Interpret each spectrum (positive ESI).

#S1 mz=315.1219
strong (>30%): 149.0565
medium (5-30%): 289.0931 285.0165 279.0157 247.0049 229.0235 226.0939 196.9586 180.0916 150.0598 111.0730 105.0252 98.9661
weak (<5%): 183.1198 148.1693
Best ion formula, uncertain: C18H19O5+. This scan alone may not settle the call. Much of the strong signal is not assigned to this ion. RT = 226 s

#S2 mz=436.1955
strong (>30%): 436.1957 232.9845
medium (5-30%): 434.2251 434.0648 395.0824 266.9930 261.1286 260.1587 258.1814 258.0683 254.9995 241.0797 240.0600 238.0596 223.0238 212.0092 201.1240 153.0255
Formula: undetermined. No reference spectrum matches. RT = 137 s

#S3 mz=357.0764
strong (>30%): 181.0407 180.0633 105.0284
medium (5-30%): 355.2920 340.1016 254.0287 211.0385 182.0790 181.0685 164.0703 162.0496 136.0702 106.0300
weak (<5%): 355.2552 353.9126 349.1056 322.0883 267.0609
Formula: undetermined. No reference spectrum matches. RT = 120 s

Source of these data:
Sample origin: Homo sapiens
Acquired on: maXis
Material: urine
Clinical group: healthy
Title: DrugMetabolism
